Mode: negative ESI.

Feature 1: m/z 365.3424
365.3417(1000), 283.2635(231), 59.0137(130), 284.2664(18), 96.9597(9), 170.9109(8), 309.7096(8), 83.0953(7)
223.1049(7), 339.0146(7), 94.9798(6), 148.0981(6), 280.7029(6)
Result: Candidate ion formulas, none certain: C24H45O2- 0.84. The first would be C24H46O2 as [M-H]-. If C24H45O2-: main product ions: 283.2635 C18H35O2-, 59.0137 C2H3O2-. Retention 1.1 min. Collision energy 35.

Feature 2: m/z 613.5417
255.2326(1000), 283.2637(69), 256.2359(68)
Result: Fragments: 283.2637 C18H35O2-, 255.2326 C16H31O2-. Tentative composition C37H73O6-. (p = 0.66). Retention 1.1 min. Collision energy 35.

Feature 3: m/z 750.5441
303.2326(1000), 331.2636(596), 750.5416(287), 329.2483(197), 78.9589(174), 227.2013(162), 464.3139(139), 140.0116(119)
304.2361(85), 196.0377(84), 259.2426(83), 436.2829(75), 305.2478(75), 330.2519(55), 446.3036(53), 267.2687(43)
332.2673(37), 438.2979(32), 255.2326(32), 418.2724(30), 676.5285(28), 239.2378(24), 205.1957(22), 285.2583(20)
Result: Fragment formulas: 464.3139 C23H47NO6P-, 331.2636 C22H35O2-, 329.2483 C22H33O2-, 303.2326 C20H31O2-, 227.2013 C14H27O2-, 78.9589 O3P-. Likely formula C43H78NO7P ([M-H]-, ion C43H77NO7P-). (p = 0.91). Retention 1.2 min. Collision energy 35.

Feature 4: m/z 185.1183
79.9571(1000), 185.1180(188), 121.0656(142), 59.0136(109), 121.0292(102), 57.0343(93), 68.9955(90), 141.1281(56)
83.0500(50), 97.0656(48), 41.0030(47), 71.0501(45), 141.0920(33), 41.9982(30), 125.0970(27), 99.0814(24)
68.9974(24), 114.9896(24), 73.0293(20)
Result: Fragment formulas: 141.1281 C9H17O-, 121.0656 C8H9O-, 97.0656 C6H9O-, 83.0500 C5H7O-, 59.0136 C2H3O2-, 57.0343 C3H5O-. Composition C10H17O3-; not identified further. Some main peaks are unassigned, so the spectrum may be mixed. Retention 1.6 min. Collision energy 35.

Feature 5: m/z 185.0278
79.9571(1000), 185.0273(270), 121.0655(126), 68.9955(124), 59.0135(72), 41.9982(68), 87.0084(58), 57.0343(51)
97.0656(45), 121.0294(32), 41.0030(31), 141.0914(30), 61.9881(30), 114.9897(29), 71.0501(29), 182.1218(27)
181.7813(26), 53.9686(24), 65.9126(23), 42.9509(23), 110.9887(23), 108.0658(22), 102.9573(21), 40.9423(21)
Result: Candidate ion formulas, none certain: C8H9O3S- 0.94. The first would be C8H10O3S as [M-H]-. If C8H9O3S-: fragments: 121.0655 C8H9O-, 87.0084 C3H3O3-, 59.0135 C2H3O2-, 57.0343 C3H5O-. Retention 1.7 min. Collision energy 35.

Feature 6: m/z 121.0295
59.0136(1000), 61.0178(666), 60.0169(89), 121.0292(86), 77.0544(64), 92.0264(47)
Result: Likely formula C7H6O2 ([M-H]-, ion C7H5O2-). Retention 1.7 min. Collision energy 35.

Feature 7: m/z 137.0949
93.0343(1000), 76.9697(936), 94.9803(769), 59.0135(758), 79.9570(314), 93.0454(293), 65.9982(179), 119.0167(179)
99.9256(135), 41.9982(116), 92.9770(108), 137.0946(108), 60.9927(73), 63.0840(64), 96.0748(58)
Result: Fragments with one fitting formula: 93.0454 C5H5N2-, 93.0343 C6H5O-. Possible markers: 93.0343 (phenolate). The spectrum may be mixed. Retention 3.9 min. Collision energy 35.

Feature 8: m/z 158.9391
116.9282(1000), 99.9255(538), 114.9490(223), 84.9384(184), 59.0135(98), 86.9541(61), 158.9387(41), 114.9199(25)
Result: Likely inorganic or metal-containing ion. (p = 0.80). Retention 4.5 min. Collision energy 35.

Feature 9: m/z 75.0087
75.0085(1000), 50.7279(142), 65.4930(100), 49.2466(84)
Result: Composition C2H3O3-; not identified further. Possibly formed in the source. Retention 5.0 min. Collision energy 35.

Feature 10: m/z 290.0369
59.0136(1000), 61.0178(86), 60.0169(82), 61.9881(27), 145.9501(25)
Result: Fragments with one fitting formula: 59.0136 C2H3O2-. Candidate ion formulas, none certain: C9H13N3O4PS- 0.31. The spectrum may be mixed. Retention 5.6 min. Collision energy 35.

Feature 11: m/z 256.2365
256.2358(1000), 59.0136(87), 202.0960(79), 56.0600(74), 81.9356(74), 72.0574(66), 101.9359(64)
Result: Composition C16H31O2-; not identified further. The selected precursor is its M+1 isotope peak. Retention 5.9 min. Collision energy 35.

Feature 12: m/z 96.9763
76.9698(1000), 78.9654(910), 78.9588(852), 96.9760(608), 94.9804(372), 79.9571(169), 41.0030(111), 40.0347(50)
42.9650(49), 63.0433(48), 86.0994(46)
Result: Likely inorganic or metal-containing ion. (p = 0.80). Retention 8.4 min. Collision energy 35.

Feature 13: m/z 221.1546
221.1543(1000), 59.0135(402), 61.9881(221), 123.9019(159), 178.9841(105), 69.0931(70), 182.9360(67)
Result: Composition C14H21O2-; not identified further. Retention 8.5 min. Collision energy 35.

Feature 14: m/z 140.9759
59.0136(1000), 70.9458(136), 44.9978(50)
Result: Candidate ion formulas, none certain: C3H3ClFO3- 1.00. The first would be C3H4ClFO3 as [M-H]-. If C3H3ClFO3-: assigned ions: 59.0136 C2H3O2-, 44.9978 CHO2-. Retention 8.7 min. Collision energy 35.

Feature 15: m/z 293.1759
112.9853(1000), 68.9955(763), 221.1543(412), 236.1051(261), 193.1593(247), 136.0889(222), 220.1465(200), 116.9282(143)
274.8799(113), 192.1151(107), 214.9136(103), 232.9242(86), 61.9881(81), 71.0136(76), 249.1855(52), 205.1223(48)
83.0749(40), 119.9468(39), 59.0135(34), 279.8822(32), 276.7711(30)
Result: Peaks explained: 221.1543 C14H21O2-, 193.1593 C13H21O-, 71.0136 C3H3O2-. Likely formula C17H26O4 ([M-H]-, ion C17H25O4-). Some main peaks are unassigned, so the spectrum may be mixed. The spectrum may be mixed. Retention 9.2 min. Collision energy 35.

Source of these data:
Organism or sample type: Homo sapiens
MS platform: Thermo Orbitrap Fusion Lumos Tribrid
Preparation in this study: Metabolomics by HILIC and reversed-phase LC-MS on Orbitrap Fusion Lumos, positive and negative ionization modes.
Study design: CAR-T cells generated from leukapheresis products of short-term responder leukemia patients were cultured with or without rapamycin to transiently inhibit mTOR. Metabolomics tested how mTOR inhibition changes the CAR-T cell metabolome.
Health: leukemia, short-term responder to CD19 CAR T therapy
Material: CAR-T cells
Method: HILIC negative mode
Treatment: rapamycin (mTOR inhibitor)
Title: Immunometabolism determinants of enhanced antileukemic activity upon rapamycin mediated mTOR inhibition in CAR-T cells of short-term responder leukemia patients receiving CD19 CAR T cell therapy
